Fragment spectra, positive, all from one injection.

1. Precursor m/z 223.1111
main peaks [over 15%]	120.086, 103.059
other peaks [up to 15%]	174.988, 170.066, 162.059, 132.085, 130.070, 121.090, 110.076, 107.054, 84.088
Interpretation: Formula candidates: C8H19N2O3S+, score 0.13. Retention 1.1 min.

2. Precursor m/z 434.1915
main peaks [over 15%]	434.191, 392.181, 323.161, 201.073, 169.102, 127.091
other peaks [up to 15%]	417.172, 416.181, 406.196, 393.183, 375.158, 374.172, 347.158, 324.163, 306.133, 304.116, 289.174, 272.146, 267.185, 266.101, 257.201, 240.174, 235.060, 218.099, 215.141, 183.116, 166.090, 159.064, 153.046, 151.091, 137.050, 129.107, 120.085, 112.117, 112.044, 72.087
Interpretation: C17H32N5O4S2+; most likely C17H31N5O4S2 as [M+H]+. No structure assigned. Confidence 0.83. Retention 0.9 min.
Assigned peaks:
- 434.191 = C17H32N5O4S2+ (precursor)
- 416.181 = C17H30N5O3S2+ loss of H2O
- 406.196 = C16H32N5O3S2+ loss of CO
- 392.181 = C15H30N5O3S2+ loss of C2H2O
- 374.172 = C15H28N5O2S2+ loss of C2H4O2
- 323.161 = C12H27N4O2S2+
- 306.133 = C12H24N3O2S2+
- 266.101 = C9H20N3O2S2+
- 215.141 = C10H19N2O3+
- 201.073 = C13H13S+
- 183.116 = C14H15+
- 169.102 = C13H13+
- 166.090 = C6H16NO2S+
- 151.091 = C5H15N2OS+
- 120.085 = C5H14NS+

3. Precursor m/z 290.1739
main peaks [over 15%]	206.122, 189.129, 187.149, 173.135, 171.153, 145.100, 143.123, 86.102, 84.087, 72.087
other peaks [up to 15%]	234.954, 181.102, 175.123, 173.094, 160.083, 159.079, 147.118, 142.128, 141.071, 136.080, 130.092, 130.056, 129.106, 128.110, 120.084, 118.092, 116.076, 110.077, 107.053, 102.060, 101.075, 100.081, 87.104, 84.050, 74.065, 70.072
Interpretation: Unknown. Retention 0.9 min.

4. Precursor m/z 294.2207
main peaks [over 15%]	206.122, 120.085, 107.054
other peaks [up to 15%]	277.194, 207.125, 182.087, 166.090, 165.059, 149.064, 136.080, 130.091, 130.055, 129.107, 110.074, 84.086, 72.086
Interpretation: Ion formula probably C16H28N3O2+. This scan alone may not settle the call. Some main peaks are unassigned, so the spectrum may be mixed. Retention 0.8 min.

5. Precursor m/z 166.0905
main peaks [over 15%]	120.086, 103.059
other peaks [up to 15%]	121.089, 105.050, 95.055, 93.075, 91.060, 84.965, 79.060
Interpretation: Mass differences fit CH2O2 to 120.086. Formula candidates: C6H16NO2S+, score 0.62. The first would be C6H15NO2S as [M+H]+. Assuming C6H16NO2S+: assigned ions: 120.086 C5H14NS+, 103.059 C5H11S+. Retention 1.2 min.

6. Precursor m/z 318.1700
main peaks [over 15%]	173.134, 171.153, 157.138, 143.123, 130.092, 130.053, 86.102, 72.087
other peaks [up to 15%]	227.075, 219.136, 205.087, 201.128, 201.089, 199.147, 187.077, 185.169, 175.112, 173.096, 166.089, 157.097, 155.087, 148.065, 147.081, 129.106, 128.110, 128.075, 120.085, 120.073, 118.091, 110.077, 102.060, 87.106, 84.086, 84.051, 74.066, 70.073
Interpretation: Ion formula probably C13H24N3O6+. This scan alone may not settle the call. Some main peaks are unassigned, so the spectrum may be mixed. Retention 0.9 min.

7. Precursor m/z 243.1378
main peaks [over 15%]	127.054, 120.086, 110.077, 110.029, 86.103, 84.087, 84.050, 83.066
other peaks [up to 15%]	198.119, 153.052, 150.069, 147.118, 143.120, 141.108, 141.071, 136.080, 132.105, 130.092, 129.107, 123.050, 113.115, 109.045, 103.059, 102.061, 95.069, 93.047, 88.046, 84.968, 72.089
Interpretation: Not annotated. Retention 1.1 min.

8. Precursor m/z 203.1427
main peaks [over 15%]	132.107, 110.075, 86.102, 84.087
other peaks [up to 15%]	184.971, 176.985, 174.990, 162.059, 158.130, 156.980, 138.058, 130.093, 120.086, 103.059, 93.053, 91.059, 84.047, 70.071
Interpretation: C9H19N2O3+; most likely C9H18N2O3 as [M+H]+. No structure assigned. Some main peaks are unassigned, so the spectrum may be mixed. Retention 0.8 min.

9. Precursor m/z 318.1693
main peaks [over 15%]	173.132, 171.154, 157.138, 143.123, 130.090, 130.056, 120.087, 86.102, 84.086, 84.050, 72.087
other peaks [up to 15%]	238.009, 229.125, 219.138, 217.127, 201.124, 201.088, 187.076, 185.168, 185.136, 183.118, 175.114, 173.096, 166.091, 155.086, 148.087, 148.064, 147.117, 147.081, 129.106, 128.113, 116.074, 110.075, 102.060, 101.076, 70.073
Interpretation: Ion formula probably C13H24N3O6+. This scan alone may not settle the call. Some main peaks are unassigned, so the spectrum may be mixed. Retention 0.8 min.

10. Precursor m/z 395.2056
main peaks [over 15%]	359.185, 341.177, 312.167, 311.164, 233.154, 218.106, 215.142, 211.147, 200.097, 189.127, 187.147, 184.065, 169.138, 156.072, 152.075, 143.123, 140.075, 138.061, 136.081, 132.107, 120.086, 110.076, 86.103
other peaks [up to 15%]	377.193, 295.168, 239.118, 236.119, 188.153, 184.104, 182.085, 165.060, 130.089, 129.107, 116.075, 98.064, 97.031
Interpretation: Ion formula probably C16H31N2O9+. This scan alone may not settle the call. Retention 1.1 min.

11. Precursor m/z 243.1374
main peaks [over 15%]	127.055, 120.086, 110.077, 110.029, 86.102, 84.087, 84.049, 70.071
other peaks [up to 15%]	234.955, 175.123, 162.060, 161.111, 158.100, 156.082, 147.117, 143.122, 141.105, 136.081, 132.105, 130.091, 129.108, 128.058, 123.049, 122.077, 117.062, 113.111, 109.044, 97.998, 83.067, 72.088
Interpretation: No annotation. Retention 1.0 min.

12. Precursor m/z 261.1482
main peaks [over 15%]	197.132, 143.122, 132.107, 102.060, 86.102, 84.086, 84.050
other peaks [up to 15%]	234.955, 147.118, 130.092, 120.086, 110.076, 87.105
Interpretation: Ion formula probably C11H21N2O5+. This scan alone may not settle the call. Some main peaks are unassigned, so the spectrum may be mixed. Retention 1.2 min.

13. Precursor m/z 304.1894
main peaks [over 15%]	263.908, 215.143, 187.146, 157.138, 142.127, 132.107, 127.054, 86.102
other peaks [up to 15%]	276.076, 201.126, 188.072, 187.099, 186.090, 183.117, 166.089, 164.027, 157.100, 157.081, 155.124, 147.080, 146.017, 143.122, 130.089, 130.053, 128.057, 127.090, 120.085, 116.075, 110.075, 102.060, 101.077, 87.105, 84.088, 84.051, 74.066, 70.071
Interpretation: C13H26N3O5+; most likely C13H25N3O5 as [M+H]+. No structure assigned. Some main peaks are unassigned, so the spectrum may be mixed. Retention 1.1 min.

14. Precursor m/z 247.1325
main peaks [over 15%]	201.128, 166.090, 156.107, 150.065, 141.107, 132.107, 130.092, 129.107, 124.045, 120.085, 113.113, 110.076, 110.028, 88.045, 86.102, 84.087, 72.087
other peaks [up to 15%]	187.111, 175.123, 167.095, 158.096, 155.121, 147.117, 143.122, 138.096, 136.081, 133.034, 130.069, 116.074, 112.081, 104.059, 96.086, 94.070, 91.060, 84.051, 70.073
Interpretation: Ion formula probably C10H19N2O5+. This spectrum alone may not be enough to confirm it. Some main peaks are unassigned, so the spectrum may be mixed. Retention 1.0 min.

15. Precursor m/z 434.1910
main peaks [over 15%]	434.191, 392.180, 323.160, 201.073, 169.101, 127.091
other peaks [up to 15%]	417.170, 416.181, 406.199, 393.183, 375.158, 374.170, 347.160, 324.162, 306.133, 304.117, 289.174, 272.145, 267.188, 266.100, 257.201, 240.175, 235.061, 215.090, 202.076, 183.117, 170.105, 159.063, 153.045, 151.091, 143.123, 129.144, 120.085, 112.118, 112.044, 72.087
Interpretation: C17H32N5O4S2+; most likely C17H31N5O4S2 as [M+H]+. No structure assigned. Confidence 0.83. Retention 0.9 min.
Assigned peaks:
- 434.191 = C17H32N5O4S2+ (precursor)
- 416.181 = C17H30N5O3S2+ loss of H2O
- 406.199 = C16H32N5O3S2+ loss of CO
- 392.180 = C15H30N5O3S2+ loss of C2H2O
- 374.170 = C15H28N5O2S2+ loss of C2H4O2
- 347.160 = C14H27N4O2S2+ loss of C3H5NO2
- 323.160 = C12H27N4O2S2+
- 306.133 = C12H24N3O2S2+
- 304.117 = C12H22N3O2S2+
- 289.174 = C12H25N4O2S+
- 272.145 = C12H22N3O2S+
- 267.188 = C10H27N4O2S+
- 215.090 = C14H15S+
- 183.117 = C14H15+
- 169.101 = C13H13+
- 151.091 = C5H15N2OS+
- 120.085 = C5H14NS+

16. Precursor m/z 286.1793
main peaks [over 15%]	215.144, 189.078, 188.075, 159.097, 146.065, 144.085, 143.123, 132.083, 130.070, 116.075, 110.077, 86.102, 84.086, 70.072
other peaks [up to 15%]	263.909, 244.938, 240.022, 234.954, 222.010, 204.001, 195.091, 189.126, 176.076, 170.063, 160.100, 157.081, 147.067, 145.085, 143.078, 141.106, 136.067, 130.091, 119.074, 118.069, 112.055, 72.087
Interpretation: Ion formula probably C13H24N3O4+. This ion alone may not settle the call. Some main peaks are unassigned, so the spectrum may be mixed. Retention 1.2 min.

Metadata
Organism: Mus musculus
Instrument: impact
Infection phase: post
Latitude and longitude as deposited: 32.84 N, 117.26 W
Method: LC-MS C18 positive ESI, maXis Impact
Treatment: uninfected control
Material: feces
Health: healthy
Time: day 17 post-infection
Extract: 50% methanol
